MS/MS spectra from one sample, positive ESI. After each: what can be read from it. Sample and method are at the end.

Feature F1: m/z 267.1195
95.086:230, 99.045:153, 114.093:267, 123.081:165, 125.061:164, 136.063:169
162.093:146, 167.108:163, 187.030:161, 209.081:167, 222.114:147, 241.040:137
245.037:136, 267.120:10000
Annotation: Tentative composition C12H20NaO5+. A better scan would help confirm this. RT = 1.1 min

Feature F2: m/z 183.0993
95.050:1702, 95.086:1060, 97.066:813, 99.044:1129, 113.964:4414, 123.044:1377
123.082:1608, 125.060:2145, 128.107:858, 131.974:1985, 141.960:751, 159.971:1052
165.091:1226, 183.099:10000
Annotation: By mass alone: 125.060 C7H9O2+, 123.044 C7H7O2+. RT = 1.1 min

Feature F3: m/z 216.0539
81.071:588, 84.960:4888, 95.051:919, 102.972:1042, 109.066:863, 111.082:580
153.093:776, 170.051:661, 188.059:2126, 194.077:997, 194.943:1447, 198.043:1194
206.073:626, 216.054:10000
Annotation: Mass differences fit H2O to 198.043, CO to 188.059. RT = 1.1 min

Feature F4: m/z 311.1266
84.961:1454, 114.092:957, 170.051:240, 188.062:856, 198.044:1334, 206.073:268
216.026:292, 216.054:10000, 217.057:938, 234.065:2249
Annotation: By mass alone: 114.092 C6H12NO+. Ranked ion formulas (unconfirmed): C11H23N2O6S+ (score 0.25, explains 55%). RT = 1.1 min

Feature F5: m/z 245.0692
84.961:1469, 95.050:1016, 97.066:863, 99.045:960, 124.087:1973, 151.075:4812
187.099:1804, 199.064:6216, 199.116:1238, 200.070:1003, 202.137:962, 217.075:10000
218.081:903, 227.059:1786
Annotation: Likely metal adduct ion. A better scan would help confirm this. RT = 1.1 min

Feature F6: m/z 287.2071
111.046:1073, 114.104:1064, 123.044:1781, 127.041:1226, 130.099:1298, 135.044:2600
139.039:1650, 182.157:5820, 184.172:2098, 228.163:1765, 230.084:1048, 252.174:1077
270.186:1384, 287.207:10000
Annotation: No confident match or formula. RT = 1.1 min

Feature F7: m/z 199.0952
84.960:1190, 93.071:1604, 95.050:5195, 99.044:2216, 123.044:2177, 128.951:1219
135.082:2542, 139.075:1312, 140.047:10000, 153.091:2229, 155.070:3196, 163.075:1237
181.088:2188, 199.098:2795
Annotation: Mass differences fit 2 H2O to 163.075, CH2O2 to 153.091, C2H4O2 to 139.075. By mass alone: 155.070 C8H11O3+, 123.044 C7H7O2+, 99.044 C5H7O2+, 95.050 C6H7O+. RT = 1.1 min

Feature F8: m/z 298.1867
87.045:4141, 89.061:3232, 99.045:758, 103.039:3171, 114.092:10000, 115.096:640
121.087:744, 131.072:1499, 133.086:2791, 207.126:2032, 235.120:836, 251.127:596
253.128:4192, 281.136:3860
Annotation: The ion is C12H28NO7+. A better scan would help confirm this. RT = 1.1 min.
Annotated peaks: 103.039: C4H7O3+ (C8H21NO4 lost); 133.086: C6H13O3+ (C6H15NO4 lost); 207.126: C12H17NO2+•; 253.128: C10H21O7+ (C2H7N lost)

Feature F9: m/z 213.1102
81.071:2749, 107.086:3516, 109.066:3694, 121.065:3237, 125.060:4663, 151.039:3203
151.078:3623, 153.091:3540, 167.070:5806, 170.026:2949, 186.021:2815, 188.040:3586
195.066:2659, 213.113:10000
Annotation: Not annotated. RT = 1.1 min

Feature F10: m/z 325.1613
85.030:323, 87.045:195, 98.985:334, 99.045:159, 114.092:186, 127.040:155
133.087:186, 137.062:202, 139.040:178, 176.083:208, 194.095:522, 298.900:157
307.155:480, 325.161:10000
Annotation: Tentative composition C15H26NaO6+. A better scan would help confirm this. RT = 1.2 min

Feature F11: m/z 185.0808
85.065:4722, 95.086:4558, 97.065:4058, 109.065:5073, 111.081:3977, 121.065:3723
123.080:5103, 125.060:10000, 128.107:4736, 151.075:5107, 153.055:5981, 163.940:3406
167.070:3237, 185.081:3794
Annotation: Ion C9H13O4+, likely [M+H]+ of C9H12O4; structure open. RT = 1.2 min.
Annotated peaks: 85.065: C5H9O+ (C4H4O3 lost); 95.086: C7H11+ (C2H2O4 lost); 97.065: C6H9O+ (C3H4O3 lost); 109.065: C7H9O+ (C2H4O3 lost); 111.081: C7H11O+ (C2H2O3 lost); 121.065: C8H9O+ (CH2O2 + H2O lost); 125.060: C7H9O2+ (C2H4O2 lost); 153.055: C8H9O3+ (CH4O lost); 167.070: C9H11O3+ (H2O lost); 185.081: C9H13O4+ precursor
Candidates for C9H12O4 [M+H]+, with the chance of each: Vanylglycol, COc1cc(C(O)CO)ccc1O: 17%; [5-(methoxymethyl)furan-2-yl]methyl acetate, COCc1ccc(COC(C)=O)o1: 6%; 2-(dimethoxymethyl)benzene-1,4-diol, COC(OC)c1cc(O)ccc1O: 5%; other: 72%

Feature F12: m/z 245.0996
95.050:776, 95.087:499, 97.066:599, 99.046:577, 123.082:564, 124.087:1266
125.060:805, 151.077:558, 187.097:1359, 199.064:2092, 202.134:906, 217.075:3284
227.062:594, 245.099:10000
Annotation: The ion is C9H18NaO6+. Another ion of the same compound would help confirm this. RT = 1.2 min

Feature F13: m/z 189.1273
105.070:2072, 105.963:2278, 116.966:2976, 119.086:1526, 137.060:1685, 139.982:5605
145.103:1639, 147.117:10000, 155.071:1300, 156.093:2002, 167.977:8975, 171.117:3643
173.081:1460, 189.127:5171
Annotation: The ion is C13H17O+. Much of the strong signal is not assigned to this ion. RT = 1.2 min

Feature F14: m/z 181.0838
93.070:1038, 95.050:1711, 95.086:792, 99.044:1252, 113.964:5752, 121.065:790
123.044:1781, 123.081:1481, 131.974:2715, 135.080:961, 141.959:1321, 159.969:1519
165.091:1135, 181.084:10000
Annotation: Tentative composition C8H14NaO3+. This spectrum alone may not be enough to confirm it. RT = 1.2 min

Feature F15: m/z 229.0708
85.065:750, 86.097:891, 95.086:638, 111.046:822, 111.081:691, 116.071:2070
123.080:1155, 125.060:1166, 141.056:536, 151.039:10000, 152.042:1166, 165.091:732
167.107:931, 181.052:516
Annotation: Tentative composition C10H13O6+. Another ion of the same compound would help confirm this. RT = 1.3 min.
Annotated peaks: 85.065: C5H9O+ (C5H4O5 lost); 95.086: C7H11+ (C3H2O6 lost); 111.081: C7H11O+ (C3H2O5 lost); 125.060: C7H9O2+ (C3H4O4 lost); 151.039: C8H7O3+ (C2H6O3 lost)

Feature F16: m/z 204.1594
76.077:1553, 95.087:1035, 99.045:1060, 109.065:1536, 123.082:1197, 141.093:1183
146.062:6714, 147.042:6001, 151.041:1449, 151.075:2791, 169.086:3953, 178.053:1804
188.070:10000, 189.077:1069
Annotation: Tentative composition C10H22NO3+. A better scan would help confirm this. Much of the strong signal is not assigned to this ion. RT = 1.3 min

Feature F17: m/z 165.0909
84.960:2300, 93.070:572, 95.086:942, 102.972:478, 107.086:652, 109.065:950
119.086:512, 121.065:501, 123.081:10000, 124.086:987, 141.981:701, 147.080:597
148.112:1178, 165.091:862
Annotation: Ion C10H13O2+, likely [M+H]+ of C10H12O2; structure open. RT = 1.3 min.
Annotated peaks: 93.070: C7H9+ (C3H4O2 lost); 95.086: C7H11+ (C3H2O2 lost); 107.086: C8H11+ (C2H2O2 lost); 109.065: C7H9O+ (C3H4O lost); 119.086: C9H11+ (CH2O2 lost); 121.065: C8H9O+ (C2H4O lost); 147.080: C10H11O+ (H2O lost); 165.091: C10H13O2+ precursor

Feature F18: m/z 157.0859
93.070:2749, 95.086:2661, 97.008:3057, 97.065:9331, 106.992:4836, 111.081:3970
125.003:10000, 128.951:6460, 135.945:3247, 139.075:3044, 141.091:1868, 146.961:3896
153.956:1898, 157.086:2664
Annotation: Ion C8H13O3+, likely [M+H]+ of C8H12O3; structure open. Much of the strong signal is not assigned to this ion. RT = 1.3 min

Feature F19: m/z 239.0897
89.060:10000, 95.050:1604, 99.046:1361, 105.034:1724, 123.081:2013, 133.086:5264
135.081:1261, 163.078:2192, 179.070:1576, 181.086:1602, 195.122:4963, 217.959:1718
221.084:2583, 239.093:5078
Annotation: By mass alone: 133.086 C6H13O3+, 95.050 C6H7O+, 89.060 C4H9O2+. Commonly read as 133.086 (polyethylene glycol unit), 89.060 (polyethylene glycol unit), though other structures fit. RT = 1.3 min

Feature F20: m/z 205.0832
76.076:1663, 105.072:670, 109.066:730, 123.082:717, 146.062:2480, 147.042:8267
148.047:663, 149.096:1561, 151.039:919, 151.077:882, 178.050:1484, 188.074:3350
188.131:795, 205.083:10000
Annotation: Tentative composition C10H14NaO3+. A better scan would help confirm this. RT = 1.3 min

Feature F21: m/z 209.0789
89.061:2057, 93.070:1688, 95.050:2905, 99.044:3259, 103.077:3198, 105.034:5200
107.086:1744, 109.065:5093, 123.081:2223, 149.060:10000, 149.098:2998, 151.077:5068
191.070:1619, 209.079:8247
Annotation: Tentative composition C9H14NaO4+. A better scan would help confirm this. RT = 1.3 min

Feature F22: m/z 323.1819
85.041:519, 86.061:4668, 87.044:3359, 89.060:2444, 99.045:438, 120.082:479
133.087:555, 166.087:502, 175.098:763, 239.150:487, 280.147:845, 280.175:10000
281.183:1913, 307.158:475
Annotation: By mass alone: 89.060 C4H9O2+, 87.044 C4H7O2+. Commonly read as 89.060 (polyethylene glycol unit), though other structures fit. RT = 1.3 min

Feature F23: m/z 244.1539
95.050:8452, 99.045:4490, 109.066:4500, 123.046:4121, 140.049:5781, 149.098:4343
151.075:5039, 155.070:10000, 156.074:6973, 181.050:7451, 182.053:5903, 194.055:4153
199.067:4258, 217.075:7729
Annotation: Ion C12H22NO4+, likely [M+NH4]+ of C12H18O4; structure open. Much of the strong signal is not assigned to this ion. RT = 1.3 min

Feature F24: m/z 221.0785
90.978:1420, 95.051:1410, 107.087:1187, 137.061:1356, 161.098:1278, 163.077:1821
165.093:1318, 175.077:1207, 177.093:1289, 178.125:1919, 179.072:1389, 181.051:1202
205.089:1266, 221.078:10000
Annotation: Tentative composition C10H14NaO4+. A better scan would help confirm this. RT = 1.3 min

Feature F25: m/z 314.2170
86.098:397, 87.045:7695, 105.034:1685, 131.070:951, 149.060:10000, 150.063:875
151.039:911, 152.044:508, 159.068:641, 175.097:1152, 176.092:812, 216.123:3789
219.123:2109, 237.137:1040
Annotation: Tentative composition C13H32NO7+. Another ion of the same compound would help confirm this. RT = 1.4 min.
Annotated peaks: 87.045: C4H7O2+; 105.034: C7H5O+; 131.070: C6H11O3+ (C7H21NO4 lost); 149.060: C9H9O2+ (C4H23NO5 lost); 216.123: C10H18NO4+ (C3H14O3 lost); 219.123: C10H19O5+ (C3H13NO2 lost)

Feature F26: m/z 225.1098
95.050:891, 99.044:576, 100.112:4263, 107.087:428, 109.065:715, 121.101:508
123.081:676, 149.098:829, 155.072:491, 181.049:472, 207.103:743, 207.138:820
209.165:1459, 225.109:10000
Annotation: Tentative composition C10H18NaO4+. A better scan would help confirm this. RT = 1.4 min

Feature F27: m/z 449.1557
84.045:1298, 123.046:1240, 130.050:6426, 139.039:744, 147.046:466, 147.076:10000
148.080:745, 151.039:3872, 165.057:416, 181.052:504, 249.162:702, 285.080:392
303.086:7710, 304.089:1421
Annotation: Ion C21H25N2O9+, likely [M+H]+ of C21H24N2O9; structure open. RT = 1.4 min.
Annotated peaks: 84.045: C4H6NO+; 130.050: C5H8NO3+; 139.039: C7H7O3+; 147.076: C5H11N2O3+; 151.039: C8H7O3+; 303.086: C16H15O6+ (C5H10N2O3 lost)
Candidates for C21H24N2O9 [M+H]+, with the chance of each: NC(=O)CCC(NCc1c(O)cc(O)c2c1OC(c1ccc(O)c(O)c1)C(O)C2)C(=O)O (in silico): 15%; other: 85%

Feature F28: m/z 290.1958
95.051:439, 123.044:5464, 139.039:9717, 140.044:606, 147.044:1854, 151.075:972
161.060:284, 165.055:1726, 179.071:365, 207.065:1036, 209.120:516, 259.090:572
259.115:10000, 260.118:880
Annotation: Tentative composition C14H28NO5+. This spectrum alone may not be enough to confirm it. RT = 1.4 min.
Annotated peaks: 123.044: C7H7O2+ (C7H21NO3 lost); 139.039: C7H7O3+ (C7H21NO2 lost); 147.044: C9H7O2+ (C5H21NO3 lost); 151.075: C9H11O2+ (C5H17NO3 lost)

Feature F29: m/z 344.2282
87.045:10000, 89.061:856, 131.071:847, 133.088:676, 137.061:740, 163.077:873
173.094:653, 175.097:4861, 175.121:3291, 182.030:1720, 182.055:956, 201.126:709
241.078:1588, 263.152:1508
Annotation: The ion is C14H34NO8+. A better scan would help confirm this. RT = 1.4 min.
Annotated peaks: 87.045: C4H7O2+; 175.097: C8H15O4+ (C6H19NO4 lost)

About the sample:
Listed for the study as a whole: Homo sapiens, environmental samples
Instrument: Orbitrap (Q-Exactive)
Preparation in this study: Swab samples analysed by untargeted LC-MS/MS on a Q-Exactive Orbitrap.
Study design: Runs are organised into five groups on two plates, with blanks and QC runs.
Run details: material: swab
